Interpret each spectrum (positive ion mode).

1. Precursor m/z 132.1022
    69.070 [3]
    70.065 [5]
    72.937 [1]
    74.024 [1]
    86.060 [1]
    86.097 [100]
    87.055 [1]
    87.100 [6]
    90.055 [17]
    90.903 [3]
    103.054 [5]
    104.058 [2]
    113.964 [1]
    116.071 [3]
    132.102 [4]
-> Tentatively Leucine, CC(C)CC(N)C(=O)O or a related isomer (C6H13NO2, [M+H]+). Estimated probability 0.69. tR 0.5 min.
Possible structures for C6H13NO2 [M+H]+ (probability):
0.69 Leucine, CC(C)CC(N)C(=O)O
0.03 Isoleucine, CCC(C)C(N)C(=O)O
0.28 other
Assigned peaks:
70.065 C4H8N+ (C2H6O2 lost)
86.097 C5H12N+ (CH2O2 lost)
90.055 C3H8NO2+ (C3H6 lost)
132.102 C6H14NO2+ precursor

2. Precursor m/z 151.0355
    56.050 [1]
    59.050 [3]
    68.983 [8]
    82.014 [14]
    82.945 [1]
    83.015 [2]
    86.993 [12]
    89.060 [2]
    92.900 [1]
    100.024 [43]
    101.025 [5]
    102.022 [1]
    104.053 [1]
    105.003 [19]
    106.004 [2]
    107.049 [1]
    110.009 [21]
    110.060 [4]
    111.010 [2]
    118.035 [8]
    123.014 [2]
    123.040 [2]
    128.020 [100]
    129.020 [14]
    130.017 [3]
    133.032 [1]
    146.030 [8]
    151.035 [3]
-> Reads as magnesium adduct ion (MgC5H7N2O2+). Estimated probability 0.79. tR 0.6 min.

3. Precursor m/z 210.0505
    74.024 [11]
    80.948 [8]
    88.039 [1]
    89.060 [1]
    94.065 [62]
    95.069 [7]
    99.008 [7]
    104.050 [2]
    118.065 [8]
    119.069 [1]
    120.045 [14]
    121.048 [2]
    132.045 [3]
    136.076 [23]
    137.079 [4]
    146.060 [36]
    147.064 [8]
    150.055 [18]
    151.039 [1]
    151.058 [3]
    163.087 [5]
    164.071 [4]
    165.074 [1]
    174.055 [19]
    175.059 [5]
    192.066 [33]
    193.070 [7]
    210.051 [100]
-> By mass alone: 99.008 C4H3O3+, 74.024 C2H4NO2+. No formula scored well. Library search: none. tR 0.5 min.

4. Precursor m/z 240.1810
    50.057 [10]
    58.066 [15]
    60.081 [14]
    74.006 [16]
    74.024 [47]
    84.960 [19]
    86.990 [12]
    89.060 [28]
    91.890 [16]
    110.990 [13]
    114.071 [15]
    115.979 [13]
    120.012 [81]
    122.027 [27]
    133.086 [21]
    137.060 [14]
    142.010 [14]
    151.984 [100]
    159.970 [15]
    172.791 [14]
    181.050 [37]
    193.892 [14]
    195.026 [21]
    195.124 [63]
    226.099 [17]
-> Best ion formula, uncertain: C10H26NO5+. tR 0.6 min.

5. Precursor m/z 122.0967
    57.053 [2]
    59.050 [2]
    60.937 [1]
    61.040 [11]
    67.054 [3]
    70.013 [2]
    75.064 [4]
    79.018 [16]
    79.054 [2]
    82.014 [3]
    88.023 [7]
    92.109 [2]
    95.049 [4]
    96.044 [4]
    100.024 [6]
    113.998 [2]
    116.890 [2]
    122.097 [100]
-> Best ion formula, uncertain: C8H12N+. This scan alone may not settle the call. tR 0.5 min.

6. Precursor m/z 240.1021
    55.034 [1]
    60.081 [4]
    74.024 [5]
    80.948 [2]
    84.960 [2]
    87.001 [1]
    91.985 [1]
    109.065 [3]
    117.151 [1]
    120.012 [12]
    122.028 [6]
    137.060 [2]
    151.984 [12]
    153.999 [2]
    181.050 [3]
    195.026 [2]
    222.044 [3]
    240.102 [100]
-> By mass alone: 137.060 C8H9O2+, 74.024 C2H4NO2+, 60.081 C3H10N+. No formula scored well. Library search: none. tR 0.5 min.

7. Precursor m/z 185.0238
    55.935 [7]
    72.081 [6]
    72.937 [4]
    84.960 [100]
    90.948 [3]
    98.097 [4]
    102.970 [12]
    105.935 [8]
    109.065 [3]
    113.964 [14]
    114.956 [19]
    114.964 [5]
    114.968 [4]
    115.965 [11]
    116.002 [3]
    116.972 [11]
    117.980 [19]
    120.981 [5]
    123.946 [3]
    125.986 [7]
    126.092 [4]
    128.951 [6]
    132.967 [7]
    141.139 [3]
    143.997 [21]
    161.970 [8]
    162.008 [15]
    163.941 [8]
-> Likely inorganic or metal-containing ion. Estimated probability 0.80. tR 0.7 min.

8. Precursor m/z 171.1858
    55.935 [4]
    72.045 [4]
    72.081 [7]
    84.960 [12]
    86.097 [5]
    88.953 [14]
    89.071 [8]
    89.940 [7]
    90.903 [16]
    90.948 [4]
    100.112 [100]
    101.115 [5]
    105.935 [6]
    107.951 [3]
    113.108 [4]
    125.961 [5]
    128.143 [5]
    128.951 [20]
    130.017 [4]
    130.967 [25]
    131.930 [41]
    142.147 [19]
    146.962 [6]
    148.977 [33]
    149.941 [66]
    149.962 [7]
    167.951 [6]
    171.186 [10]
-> Ion C10H23N2+, likely [M+H]+ of C10H22N2; structure open. Much of the strong signal is not assigned to this ion. tR 0.6 min.

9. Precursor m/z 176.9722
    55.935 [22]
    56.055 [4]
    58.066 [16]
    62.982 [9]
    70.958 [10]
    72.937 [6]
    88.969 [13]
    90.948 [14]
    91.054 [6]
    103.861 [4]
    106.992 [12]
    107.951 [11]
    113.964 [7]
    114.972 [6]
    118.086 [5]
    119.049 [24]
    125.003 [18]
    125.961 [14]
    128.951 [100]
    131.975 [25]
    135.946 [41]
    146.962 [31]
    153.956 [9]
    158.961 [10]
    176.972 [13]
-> Likely inorganic or metal-containing ion. Estimated probability 0.80. tR 0.7 min.

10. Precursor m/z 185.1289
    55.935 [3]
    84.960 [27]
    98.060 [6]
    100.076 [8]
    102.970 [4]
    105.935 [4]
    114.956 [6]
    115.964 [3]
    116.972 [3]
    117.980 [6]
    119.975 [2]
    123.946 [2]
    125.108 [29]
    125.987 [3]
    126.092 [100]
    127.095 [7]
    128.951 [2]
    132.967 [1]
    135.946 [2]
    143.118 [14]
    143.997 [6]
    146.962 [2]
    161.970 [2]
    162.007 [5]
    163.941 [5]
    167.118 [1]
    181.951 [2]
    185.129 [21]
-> Tentatively N-[3-(2-oxopyrrolidin-1-yl)propyl]acetamide, CC(=O)NCCCN1CCCC1=O (C9H16N2O2, [M+H]+). Estimated probability 0.51. tR 0.7 min.
Possible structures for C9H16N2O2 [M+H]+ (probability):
0.51 N-[3-(2-oxopyrrolidin-1-yl)propyl]acetamide, CC(=O)NCCCN1CCCC1=O
0.49 other
Assigned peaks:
98.060 C5H8NO+ (C4H9NO lost)
100.076 C5H10NO+ (C4H7NO lost)
125.108 C7H13N2+ (C2H4O2 lost)
126.092 C7H12NO+ (C2H5NO lost)
143.118 C7H15N2O+ (C2H2O lost)
185.129 C9H17N2O2+ precursor

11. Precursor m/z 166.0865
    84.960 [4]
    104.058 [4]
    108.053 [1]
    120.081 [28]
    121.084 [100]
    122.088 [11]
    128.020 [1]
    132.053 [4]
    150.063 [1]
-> The ion is C9H12NO2+. Much of the strong signal is not assigned to this ion. tR 0.5 min.

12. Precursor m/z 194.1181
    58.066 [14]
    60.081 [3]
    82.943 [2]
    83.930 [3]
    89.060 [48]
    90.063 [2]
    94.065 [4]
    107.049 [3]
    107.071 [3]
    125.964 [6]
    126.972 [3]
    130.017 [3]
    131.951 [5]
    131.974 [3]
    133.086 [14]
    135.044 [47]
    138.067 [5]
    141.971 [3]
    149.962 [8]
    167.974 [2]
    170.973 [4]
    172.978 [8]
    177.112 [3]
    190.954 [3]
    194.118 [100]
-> The ion is C11H16NO2+. This scan alone may not settle the call. Estimated probability 0.97. tR 0.6 min.
Possible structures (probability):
0.20 (3-carboxyphenyl)methyl-trimethylazanium, C[N+](C)(C)Cc1cccc(C(=O)O)c1 as [M]+
0.15 (4-carboxyphenyl)methyl-trimethylazanium, C[N+](C)(C)Cc1ccc(C(=O)O)cc1 as [M]+
0.10 1,3-Benzodioxolylbutanamine, CCC(N)Cc1ccc2c(c1)OCO2 as [M+H]+
0.55 other
Assigned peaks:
58.066 C3H8N+
60.081 C3H10N+
94.065 C6H8N+
107.049 C7H7O+ (C4H9NO lost)
135.044 C8H7O2+ (C3H9N lost)
194.118 C11H16NO2+ precursor

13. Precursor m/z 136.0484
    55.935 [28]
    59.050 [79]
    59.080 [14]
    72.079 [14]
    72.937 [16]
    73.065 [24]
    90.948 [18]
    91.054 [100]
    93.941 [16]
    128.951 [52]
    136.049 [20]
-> Best ion formula, uncertain: C4H7N3NaO+. This ion alone may not settle the call. tR 0.6 min.

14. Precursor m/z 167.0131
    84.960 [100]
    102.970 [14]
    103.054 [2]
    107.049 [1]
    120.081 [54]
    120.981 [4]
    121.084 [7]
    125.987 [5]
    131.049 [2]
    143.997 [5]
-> Reads as calcium adduct ion (CaC5H7N2O2+). Estimated probability 0.86. tR 0.6 min.

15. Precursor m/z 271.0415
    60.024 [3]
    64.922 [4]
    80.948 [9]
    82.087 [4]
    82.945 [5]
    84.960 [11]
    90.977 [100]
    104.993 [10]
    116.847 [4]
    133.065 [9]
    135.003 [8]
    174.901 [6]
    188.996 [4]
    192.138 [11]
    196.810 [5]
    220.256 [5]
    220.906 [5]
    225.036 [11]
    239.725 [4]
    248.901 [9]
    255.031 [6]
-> Likely inorganic or metal-containing ion. Estimated probability 0.80. tR 0.7 min.

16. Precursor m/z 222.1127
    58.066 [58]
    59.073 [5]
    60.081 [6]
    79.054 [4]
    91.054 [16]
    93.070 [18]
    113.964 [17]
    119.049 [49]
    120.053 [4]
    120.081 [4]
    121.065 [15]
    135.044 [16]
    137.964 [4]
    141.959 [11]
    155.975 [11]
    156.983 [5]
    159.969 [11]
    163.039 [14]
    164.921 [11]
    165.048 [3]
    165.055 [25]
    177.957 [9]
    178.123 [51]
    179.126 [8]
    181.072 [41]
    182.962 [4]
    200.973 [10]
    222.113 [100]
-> Ion C12H16NO3+, likely [M+H]+ of C12H15NO3; structure open. Estimated probability 0.90. tR 0.7 min.
Assigned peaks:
58.066 C3H8N+
60.081 C3H10N+
79.054 C6H7+
91.054 C7H7+
93.070 C7H9+
119.049 C8H7O+
120.081 C8H10N+
121.065 C8H9O+
135.044 C8H7O2+ (C4H9NO lost)
163.039 C9H7O3+ (C3H9N lost)
165.055 C9H9O3+ (C3H7N lost)
178.123 C11H16NO+ (CO2 lost)
222.113 C12H16NO3+ precursor

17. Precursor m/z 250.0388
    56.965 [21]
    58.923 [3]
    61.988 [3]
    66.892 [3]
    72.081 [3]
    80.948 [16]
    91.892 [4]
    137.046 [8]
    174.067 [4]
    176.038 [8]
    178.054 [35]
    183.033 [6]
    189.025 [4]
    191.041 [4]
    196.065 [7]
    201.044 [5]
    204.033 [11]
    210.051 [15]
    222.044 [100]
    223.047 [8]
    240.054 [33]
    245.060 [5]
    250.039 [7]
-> Reads as calcium adduct ion (CaC10H12NO4+). Estimated probability 0.67. tR 0.5 min.

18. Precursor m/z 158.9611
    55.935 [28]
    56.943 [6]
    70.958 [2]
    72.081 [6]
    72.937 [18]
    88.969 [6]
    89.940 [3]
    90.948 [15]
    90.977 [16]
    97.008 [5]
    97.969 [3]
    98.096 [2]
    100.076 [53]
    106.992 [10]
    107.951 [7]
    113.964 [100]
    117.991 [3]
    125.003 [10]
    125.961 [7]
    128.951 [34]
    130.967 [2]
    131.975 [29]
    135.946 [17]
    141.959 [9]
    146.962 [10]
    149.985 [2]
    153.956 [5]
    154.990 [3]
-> Likely inorganic or metal-containing ion. Estimated probability 0.80. tR 0.6 min.

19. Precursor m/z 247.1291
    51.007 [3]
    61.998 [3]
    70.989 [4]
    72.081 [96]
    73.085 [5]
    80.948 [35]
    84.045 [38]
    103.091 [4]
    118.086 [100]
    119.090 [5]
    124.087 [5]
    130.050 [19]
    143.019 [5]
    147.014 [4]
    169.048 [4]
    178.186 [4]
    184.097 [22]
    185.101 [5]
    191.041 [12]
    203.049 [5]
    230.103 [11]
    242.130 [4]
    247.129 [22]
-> Tentatively gamma-glutamylvaline, CC(C)C(NC(=O)CCC(N)C(=O)O)C(=O)O (C10H18N2O5, [M+H]+). Estimated probability 0.68. tR 0.5 min.
Possible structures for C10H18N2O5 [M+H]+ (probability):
0.68 gamma-glutamylvaline, CC(C)C(NC(=O)CCC(N)C(=O)O)C(=O)O
0.04 2-amino-5-[[(1S)-1-carboxybutyl]amino]-5-oxopentanoic acid, CCCC(NC(=O)CCC(N)C(=O)O)C(=O)O
0.28 other
Assigned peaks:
72.081 C4H10N+
84.045 C4H6NO+
118.086 C5H12NO2+
130.050 C5H8NO3+
184.097 C9H14NO3+ (CH5NO2 lost)
230.103 C10H16NO5+ (NH3 lost)
247.129 C10H19N2O5+ precursor

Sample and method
Organism: Homo sapiens
Mass spectrometer: Q Exactive
Material: serum
Dataset: U19 T1000 Serum Untargeted Metabolomics
Keywords: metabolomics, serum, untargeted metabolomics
